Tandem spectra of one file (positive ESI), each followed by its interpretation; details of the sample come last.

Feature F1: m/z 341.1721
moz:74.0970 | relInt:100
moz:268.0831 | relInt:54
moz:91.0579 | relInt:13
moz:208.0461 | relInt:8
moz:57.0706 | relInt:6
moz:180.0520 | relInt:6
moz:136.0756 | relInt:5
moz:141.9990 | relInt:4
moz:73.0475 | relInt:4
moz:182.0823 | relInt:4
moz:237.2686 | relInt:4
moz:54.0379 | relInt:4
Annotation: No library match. No formula scored well. By mass alone: 136.0756 C8H10NO+, 74.0970 C4H12N+. Observed at 5.7 min.

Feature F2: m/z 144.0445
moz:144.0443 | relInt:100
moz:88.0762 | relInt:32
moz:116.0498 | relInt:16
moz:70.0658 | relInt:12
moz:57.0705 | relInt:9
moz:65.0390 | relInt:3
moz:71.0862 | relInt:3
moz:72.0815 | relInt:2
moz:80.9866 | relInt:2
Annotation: The ion is C9H6NO+. Observed at 5.7 min.

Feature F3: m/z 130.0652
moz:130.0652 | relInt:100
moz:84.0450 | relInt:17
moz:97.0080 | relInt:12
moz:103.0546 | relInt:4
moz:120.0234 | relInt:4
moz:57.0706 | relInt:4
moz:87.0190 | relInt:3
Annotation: Ion formula probably C9H8N+. Observed at 5.7 min.

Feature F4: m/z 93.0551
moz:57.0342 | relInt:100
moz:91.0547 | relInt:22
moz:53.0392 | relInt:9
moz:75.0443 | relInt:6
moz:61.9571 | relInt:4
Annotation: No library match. No formula scored well. Neutral losses: 2 H2O to 57.0342. By mass alone: 75.0443 C3H7O2+. Observed at 5.7 min.

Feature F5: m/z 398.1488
moz:266.1068 | relInt:100 | assignment:C11H16N5OS+ from *n1cnc2c(NCC=C(C)CO)nc(SC)nc21
moz:182.0496 | relInt:87 | assignment:C6H8N5S+
moz:248.0967 | relInt:16 | assignment:C11H14N5S+
moz:398.1452 | relInt:9 | assignment:C16H24N5O5S+ precursor
moz:212.0529 | relInt:8 | assignment:C13H10NS+
moz:231.0699 | relInt:6 | assignment:C11H11N4S+
moz:194.0471 | relInt:3
Annotation: Likely 2-Methylthioribosyl-trans-zeatin, CSc1nc(NCC=C(C)CO)c2ncn(C3OC(CO)C(O)C3O)c2n1 (C16H23N5O5S, [M+H]+). Estimated probability 0.71. Observed at 5.8 min.
Possible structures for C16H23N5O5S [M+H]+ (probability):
  2-Methylthioribosyl-trans-zeatin, CSc1nc(NCC=C(C)CO)c2ncn(C3OC(CO)C(O)C3O)c2n1: 0.71
  none of these: 0.29

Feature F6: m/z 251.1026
moz:102.0553 | relInt:100 | assignment:C4H8NO2+
moz:146.0603 | relInt:48 | assignment:C9H8NO+
moz:94.0653 | relInt:43 | assignment:C6H8N+
moz:130.0498 | relInt:40 | assignment:C5H8NO3+
moz:174.0553 | relInt:35 | assignment:C10H8NO2+ (C2H7NO2 lost)
moz:113.0236 | relInt:26 | assignment:C5H5O3+
moz:60.0451 | relInt:22 | assignment:C2H6NO+
moz:136.0755 | relInt:17 | assignment:C8H10NO+
moz:206.0811 | relInt:12 | assignment:C11H12NO3+ (CH3NO lost)
moz:164.0702 | relInt:10 | assignment:C9H10NO2+ (C3H5NO2 lost)
moz:225.7597 | relInt:9
moz:158.0439 | relInt:8
moz:88.0396 | relInt:7 | assignment:C3H6NO2+
moz:192.9210 | relInt:5
moz:117.0387 | relInt:5
Annotation: [M+H]+ of C12H14N2O4; a weak lead is methyl 4-(2-aminophenyl)-2-formamido-4-oxobutanoate, COC(=O)C(CC(=O)c1ccccc1N)NC=O or something close to it. Likely class: Carboxylic acids and derivatives. Estimated probability 0.51. Observed at 5.9 min.
Possible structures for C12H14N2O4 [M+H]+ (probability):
  methyl 4-(2-aminophenyl)-2-formamido-4-oxobutanoate, COC(=O)C(CC(=O)c1ccccc1N)NC=O: 0.34
  none of these: 0.66

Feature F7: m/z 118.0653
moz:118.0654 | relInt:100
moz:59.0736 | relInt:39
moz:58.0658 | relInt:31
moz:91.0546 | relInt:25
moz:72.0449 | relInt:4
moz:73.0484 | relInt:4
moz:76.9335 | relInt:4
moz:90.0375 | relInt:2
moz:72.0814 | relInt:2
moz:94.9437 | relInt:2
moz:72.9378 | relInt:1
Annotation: The ion is C8H8N+. This scan alone may not settle the call. Observed at 5.9 min.

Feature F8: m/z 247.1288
moz:124.0871 | relInt:100
moz:72.0814 | relInt:68 | assignment:C4H10N+
moz:118.0864 | relInt:36 | assignment:C5H12NO2+
moz:84.0449 | relInt:29 | assignment:C4H6NO+
moz:184.0967 | relInt:16 | assignment:C9H14NO3+ (CH5NO2 lost)
moz:130.0497 | relInt:10 | assignment:C5H8NO3+
moz:230.1021 | relInt:7 | assignment:C10H16NO5+ (NH3 lost)
moz:148.0866 | relInt:4
moz:156.1019 | relInt:3
moz:189.1134 | relInt:2
moz:247.1297 | relInt:2 | assignment:C10H19N2O5+ precursor
moz:232.9349 | relInt:2
moz:165.1142 | relInt:2
moz:80.0235 | relInt:2
Annotation: Likely formula C10H18N2O5 ([M+H]+, ion C10H19N2O5+). Likely class: Carboxylic acids and derivatives. Estimated probability 0.99. Observed at 5.9 min.
Possible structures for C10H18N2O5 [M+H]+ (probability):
  gamma-glutamylvaline, CC(C)C(NC(=O)CCC(N)C(=O)O)C(=O)O: 0.28
  2-amino-5-[[(1S)-1-carboxybutyl]amino]-5-oxopentanoic acid, CCCC(NC(=O)CCC(N)C(=O)O)C(=O)O: 0.08
  H-glu-val-oh, CC(C)C(NC(=O)C(N)CCC(=O)O)C(=O)O: 0.04
  none of these: 0.60

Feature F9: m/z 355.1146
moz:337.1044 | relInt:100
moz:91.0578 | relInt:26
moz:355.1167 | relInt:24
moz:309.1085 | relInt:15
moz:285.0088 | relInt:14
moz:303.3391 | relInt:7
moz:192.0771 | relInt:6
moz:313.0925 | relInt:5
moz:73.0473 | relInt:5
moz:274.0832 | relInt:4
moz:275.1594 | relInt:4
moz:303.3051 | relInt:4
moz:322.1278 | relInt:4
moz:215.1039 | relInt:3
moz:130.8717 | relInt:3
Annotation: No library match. Tentative formulas, best first: C16H23N2O3S2+, score 0.60. The first would be C16H22N2O3S2 as [M+H]+. Assuming C16H23N2O3S2+: fragments: 337.1044 C16H21N2O2S2+, 313.0925 C15H21O3S2+, 309.1085 C15H21N2OS2+, 91.0578 C4H11S+. Neutral losses: H2O to 337.1044, CH2O2 to 309.1085. Observed at 6.0 min.

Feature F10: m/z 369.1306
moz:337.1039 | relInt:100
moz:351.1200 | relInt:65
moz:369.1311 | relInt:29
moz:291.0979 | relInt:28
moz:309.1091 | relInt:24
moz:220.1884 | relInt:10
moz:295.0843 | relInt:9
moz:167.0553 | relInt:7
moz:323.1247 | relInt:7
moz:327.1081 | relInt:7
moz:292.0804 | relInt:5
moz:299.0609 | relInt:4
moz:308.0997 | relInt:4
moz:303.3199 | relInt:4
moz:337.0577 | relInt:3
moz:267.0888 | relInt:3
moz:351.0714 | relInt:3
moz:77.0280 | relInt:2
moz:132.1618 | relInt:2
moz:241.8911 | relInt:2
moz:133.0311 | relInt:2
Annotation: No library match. No formula scored well. Neutral losses: H2O to 351.1200, CH4O to 337.1039, C2H4O2 to 309.1091. Observed at 6.0 min.

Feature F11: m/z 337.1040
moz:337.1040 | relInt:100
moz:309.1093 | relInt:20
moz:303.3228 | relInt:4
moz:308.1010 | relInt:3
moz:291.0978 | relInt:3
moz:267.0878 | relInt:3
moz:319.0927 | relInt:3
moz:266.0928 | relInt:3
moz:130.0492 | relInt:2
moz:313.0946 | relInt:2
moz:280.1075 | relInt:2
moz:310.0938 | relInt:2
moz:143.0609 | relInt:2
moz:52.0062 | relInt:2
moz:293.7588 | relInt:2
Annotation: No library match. Tentative formulas, best first: C16H21N2O2S2+, score 0.52; C15H17N2O7+, score 0.36; C16H13N6O3+, score 0.12. The first would be C16H20N2O2S2 as [M+H]+. Assuming C16H21N2O2S2+: assigned ions: 310.0938 C15H20NO2S2+, 309.1093 C15H21N2OS2+, 267.0878 C14H19OS2+, 143.0609 C9H7N2+. Neutral losses: HCN to 310.0938, CO to 309.1093, CH2O2 to 291.0978. Observed at 6.0 min.

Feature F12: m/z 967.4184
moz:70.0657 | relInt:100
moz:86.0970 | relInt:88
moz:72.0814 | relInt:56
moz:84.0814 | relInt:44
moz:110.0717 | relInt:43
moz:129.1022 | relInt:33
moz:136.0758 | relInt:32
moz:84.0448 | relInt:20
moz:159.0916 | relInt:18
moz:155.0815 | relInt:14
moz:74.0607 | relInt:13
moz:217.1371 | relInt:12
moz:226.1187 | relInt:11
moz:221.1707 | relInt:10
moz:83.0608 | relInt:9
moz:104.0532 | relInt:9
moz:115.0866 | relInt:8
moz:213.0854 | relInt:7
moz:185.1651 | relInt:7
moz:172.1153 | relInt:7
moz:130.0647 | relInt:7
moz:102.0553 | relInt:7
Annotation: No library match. No formula scored well. By mass alone: 159.0916 C10H11N2+, 155.0815 C7H11N2O2+, 136.0758 C8H10NO+, 129.1022 C6H13N2O+, 115.0866 C5H11N2O+, 110.0717 C5H8N3+, 102.0553 C4H8NO2+, 86.0970 C5H12N+, 84.0814 C5H10N+, 84.0448 C4H6NO+, 83.0608 C4H7N2+. Observed at 6.1 min.

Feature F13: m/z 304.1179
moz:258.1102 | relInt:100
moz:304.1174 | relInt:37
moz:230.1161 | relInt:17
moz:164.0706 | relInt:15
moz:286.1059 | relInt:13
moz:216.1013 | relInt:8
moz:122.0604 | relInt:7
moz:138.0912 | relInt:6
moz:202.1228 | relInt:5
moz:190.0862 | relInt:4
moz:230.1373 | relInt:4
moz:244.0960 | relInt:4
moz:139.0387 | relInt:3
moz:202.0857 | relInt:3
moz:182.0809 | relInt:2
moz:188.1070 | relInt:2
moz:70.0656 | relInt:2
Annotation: Likely formula C16H17NO5 ([M+H]+, ion C16H18NO5+). Observed at 6.1 min.

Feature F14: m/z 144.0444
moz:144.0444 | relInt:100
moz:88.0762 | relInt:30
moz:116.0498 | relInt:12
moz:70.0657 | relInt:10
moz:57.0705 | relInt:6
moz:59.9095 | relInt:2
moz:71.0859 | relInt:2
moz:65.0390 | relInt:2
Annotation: The ion is C9H6NO+. Observed at 6.2 min.

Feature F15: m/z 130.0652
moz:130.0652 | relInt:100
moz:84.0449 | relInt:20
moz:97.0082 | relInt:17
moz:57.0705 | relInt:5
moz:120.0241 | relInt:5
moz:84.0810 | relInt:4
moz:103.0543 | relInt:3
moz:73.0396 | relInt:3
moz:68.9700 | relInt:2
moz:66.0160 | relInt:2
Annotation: Ion formula probably C9H8N+. Observed at 6.4 min.

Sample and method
Species: Synechococcus elongatus
Acquired on: Q Exactive HF
Preparation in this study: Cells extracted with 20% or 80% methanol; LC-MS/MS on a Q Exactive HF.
Genotype: wild type
Extract: 20% methanol
Strain: PCC 7942
Title: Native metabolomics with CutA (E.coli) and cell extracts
